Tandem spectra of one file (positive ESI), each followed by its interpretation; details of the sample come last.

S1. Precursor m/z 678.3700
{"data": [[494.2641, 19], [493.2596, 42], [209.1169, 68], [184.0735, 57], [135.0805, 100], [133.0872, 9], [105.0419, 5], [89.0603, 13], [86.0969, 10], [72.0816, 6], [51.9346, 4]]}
Low-mass fragments fit 89.0603 C4H9O2+, 86.0969 C5H12N+, 72.0816 C4H10N+. No confident formula. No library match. Retention 291 s.

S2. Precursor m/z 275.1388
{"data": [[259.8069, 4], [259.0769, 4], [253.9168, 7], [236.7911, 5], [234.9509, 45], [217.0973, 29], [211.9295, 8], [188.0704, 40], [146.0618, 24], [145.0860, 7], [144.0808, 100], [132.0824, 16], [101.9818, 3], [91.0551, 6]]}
Low-mass fragments fit 144.0808 C10H10N+, 91.0551 C7H7+. No confident formula. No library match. Retention 90 s.

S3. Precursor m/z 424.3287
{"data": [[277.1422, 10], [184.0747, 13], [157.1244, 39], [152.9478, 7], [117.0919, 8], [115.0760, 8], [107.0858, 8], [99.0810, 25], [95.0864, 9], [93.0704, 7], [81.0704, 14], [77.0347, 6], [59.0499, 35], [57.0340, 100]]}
Assigned ions: 99.0810 C6H11O+, 59.0499 C3H7O+, 57.0340 C3H5O+. [M+NH4]+ of C21H42O7; best candidate, uncertain: C=CCOCC(C)OCC(C)OCC(C)OCC(C)OCC(C)OCC(C)O. Likely class: Organooxygen compounds. Confidence 0.59. Retention 275 s.
Candidates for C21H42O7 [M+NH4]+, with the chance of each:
- C=CCOCC(C)OCC(C)OCC(C)OCC(C)OCC(C)OCC(C)O (0.59)
- C=CCOC(C)COC(C)COC(C)COC(C)COC(C)COC(C)CO (in silico) (0.03)
- not listed (0.38)

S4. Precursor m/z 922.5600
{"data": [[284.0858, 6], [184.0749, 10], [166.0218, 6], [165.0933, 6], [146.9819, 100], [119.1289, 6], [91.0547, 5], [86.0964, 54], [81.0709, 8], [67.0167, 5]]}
Tentative composition C51H82NNaO10P+. This ion alone may not settle the call. Confidence 0.71. Retention 430 s.

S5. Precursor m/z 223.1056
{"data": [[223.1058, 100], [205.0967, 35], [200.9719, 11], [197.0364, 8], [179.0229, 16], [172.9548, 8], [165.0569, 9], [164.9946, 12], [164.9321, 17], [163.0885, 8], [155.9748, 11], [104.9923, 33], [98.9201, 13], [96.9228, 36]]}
No confident formula. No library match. Retention 25 s.

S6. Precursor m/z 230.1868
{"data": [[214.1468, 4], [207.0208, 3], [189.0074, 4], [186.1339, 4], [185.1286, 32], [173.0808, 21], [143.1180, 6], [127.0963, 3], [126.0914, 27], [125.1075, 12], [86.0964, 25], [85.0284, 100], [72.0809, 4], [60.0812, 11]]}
Neutral losses: C2H7N to 185.1286. Peaks explained: 185.1286 C9H17N2O2+, 126.0914 C7H12NO+, 125.1075 C7H13N2+, 86.0964 C5H12N+, 85.0284 C4H5O2+, 60.0812 C3H10N+. Tentative composition C11H24N3O2+. Confidence 0.53. Retention 37 s.

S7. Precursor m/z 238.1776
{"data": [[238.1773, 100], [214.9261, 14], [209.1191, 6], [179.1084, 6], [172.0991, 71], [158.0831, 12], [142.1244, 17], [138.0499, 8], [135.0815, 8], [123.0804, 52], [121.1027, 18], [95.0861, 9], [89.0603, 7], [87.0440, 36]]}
Ion formula C12H25NNaO2+; adduct and structure open. This ion alone may not settle the call. Retention 202 s.

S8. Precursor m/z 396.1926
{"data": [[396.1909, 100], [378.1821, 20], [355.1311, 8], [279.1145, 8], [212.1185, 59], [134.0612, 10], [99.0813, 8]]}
Neutral losses: H2O to 378.1821. Low-mass fragments fit 99.0813 C6H11O+. No confident formula. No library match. Retention 173 s.

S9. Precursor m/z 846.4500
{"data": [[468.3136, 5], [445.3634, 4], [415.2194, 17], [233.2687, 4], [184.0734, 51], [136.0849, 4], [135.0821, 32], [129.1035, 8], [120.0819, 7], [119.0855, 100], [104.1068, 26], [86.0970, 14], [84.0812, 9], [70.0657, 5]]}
Low-mass fragments fit 119.0855 C9H11+, 104.1068 C5H14NO+, 86.0970 C5H12N+, 84.0812 C5H10N+. Often a marker: 104.1068 (choline); isomers are possible. No confident formula. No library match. Retention 289 s.

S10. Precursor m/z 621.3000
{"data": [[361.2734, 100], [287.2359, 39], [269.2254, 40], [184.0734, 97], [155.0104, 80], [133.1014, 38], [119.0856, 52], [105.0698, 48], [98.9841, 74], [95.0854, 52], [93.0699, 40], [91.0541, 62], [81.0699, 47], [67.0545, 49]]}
Low-mass fragments fit 133.1014 C10H13+, 119.0856 C9H11+, 105.0698 C8H9+, 95.0854 C7H11+, 93.0699 C7H9+, 91.0541 C7H7+, 81.0699 C6H9+, 67.0545 C5H7+. Often a marker: 91.0541 (benzyl or tropylium); isomers are possible. No confident formula. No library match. Retention 307 s.

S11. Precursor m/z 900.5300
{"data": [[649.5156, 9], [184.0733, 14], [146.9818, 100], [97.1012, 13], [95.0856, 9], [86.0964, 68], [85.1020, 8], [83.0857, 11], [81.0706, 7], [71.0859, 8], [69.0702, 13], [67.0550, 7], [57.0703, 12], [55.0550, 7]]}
Low-mass fragments fit 97.1012 C7H13+, 95.0856 C7H11+, 86.0964 C5H12N+, 85.1020 C6H13+, 83.0857 C6H11+, 71.0859 C5H11+, 69.0702 C5H9+, 57.0703 C4H9+. No confident formula. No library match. Retention 408 s.

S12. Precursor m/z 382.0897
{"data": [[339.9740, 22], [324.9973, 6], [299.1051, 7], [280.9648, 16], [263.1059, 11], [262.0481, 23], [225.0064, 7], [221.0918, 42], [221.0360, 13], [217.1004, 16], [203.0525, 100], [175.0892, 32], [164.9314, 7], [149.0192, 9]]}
Ion formula C15H21KNO8+; adduct and structure open. This ion alone may not settle the call. Retention 23 s.

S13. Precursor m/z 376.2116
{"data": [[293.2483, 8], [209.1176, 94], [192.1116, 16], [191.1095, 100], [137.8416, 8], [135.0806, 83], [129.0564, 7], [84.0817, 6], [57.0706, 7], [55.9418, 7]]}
Assigned ions: 209.1176 C12H17O3+, 135.0806 C9H11O+, 57.0706 C4H9+. Likely Bisphenol A (2,3-dihydroxypropyl) glycidyl ether, CC(C)(c1ccc(OCC(O)CO)cc1)c1ccc(OCC2CO2)cc1 (C21H26O5, [M+NH4]+). Likely class: Benzene and substituted derivatives. Confidence 0.86. Retention 252 s.
Candidates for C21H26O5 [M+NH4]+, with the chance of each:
- Bisphenol A (2,3-dihydroxypropyl) glycidyl ether, CC(C)(c1ccc(OCC(O)CO)cc1)c1ccc(OCC2CO2)cc1 (0.86)
- not listed (0.14)

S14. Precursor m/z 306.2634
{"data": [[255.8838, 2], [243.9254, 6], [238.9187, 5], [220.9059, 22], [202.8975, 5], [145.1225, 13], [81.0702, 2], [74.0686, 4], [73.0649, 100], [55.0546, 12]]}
Tentative formulas, best first: C16H36NO4+ 0.68. Assuming C16H36NO4+: peaks explained: 145.1225 C8H17O2+, 73.0649 C4H9O+, 55.0546 C4H7+. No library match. Retention 273 s.

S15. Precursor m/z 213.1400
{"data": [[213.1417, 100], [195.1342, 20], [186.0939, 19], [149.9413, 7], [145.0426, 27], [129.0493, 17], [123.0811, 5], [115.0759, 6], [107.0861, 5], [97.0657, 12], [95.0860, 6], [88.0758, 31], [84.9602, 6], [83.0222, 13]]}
Low-mass fragments fit 107.0861 C8H11+, 95.0860 C7H11+. No confident formula. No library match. Retention 162 s.

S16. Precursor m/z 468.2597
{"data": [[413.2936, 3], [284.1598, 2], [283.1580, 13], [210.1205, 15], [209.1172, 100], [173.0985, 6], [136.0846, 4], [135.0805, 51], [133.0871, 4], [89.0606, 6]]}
Assigned ions: 209.1172 C12H17O3+, 135.0805 C9H11O+, 89.0606 C4H9O2+. Likely CC(C)(c1ccc(OCC(O)CO)cc1)c1ccc(OCC(O)COCC(O)CO)cc1 (C24H34O8, [M+NH4]+). Likely class: Benzene and substituted derivatives. Confidence 0.73. Retention 198 s.
Candidates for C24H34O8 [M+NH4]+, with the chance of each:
- CC(C)(c1ccc(OCC(O)CO)cc1)c1ccc(OCC(O)COCC(O)CO)cc1 (0.73)
- not listed (0.27)

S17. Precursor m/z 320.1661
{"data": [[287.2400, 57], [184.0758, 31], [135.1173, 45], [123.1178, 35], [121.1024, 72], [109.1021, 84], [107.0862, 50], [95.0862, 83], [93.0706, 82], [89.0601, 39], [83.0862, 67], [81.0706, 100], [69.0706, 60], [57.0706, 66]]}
Low-mass fragments fit 109.1021 C8H13+, 107.0862 C8H11+, 95.0862 C7H11+, 93.0706 C7H9+, 83.0862 C6H11+, 81.0706 C6H9+, 69.0706 C5H9+, 57.0706 C4H9+. Tentative formulas, best first: C21H22NO2+ 0.21. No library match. Retention 322 s.

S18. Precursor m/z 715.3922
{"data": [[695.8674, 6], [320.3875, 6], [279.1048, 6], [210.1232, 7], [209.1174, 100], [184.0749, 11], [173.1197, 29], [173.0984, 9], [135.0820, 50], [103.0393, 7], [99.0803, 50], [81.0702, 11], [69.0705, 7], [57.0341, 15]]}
Low-mass fragments fit 103.0393 C4H7O3+, 81.0702 C6H9+, 69.0705 C5H9+, 57.0341 C3H5O+. No confident formula. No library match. Retention 212 s.

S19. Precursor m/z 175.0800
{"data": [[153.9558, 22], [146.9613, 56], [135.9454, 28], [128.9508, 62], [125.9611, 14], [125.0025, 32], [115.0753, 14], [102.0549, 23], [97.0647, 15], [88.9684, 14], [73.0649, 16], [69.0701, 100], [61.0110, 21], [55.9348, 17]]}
Tentative composition C8H15O2S+. The call may need more than this one scan. Much of the strong signal is not assigned to this ion. Retention 82 s.

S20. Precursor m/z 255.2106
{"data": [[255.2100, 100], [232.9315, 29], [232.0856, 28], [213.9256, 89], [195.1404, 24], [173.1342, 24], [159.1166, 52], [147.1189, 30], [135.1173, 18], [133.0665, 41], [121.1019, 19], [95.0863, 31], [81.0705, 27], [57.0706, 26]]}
Tentative composition C19H27+. The call may need more than this one scan. Retention 209 s.

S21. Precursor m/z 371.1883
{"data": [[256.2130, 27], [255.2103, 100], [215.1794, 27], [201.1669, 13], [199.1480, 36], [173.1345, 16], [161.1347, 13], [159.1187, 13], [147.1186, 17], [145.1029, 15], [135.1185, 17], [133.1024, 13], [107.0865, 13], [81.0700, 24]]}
Low-mass fragments fit 107.0865 C8H11+, 81.0700 C6H9+. No confident formula. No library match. Retention 236 s.

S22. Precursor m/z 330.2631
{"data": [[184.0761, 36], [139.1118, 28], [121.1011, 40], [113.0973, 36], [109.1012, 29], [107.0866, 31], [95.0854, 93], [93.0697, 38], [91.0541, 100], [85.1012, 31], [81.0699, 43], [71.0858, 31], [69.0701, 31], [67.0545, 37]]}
Tentative formulas, best first: C18H36NO4+ 0.58. Assuming C18H36NO4+: main product ions: 121.1011 C9H13+, 95.0854 C7H11+, 91.0541 C7H7+, 81.0699 C6H9+. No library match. Retention 300 s.

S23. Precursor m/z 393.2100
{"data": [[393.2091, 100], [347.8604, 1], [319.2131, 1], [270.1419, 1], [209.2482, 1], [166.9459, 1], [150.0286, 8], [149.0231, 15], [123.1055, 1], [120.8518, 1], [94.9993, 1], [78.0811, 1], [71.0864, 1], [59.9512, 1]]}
Likely Octaethylene glycol, OCCOCCOCCOCCOCCOCCOCCOCCO (C16H34O9, [M+Na]+). This ion alone may not settle the call. Confidence 0.72. Retention 118 s.

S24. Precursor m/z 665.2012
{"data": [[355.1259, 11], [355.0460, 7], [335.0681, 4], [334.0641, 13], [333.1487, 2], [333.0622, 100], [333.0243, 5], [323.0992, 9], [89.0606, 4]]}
Tentative formulas, best first: C26H37N2O18+ 0.15. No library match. Retention 179 s.

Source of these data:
Species: Homo sapiens
Mass spectrometer: Q Exactive
Preparation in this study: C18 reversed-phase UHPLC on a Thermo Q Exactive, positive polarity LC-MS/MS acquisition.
Method: C18 RP-UHPLC, positive mode, Q Exactive
Material: blood plasma
Study: ONR HumanStudy
Repository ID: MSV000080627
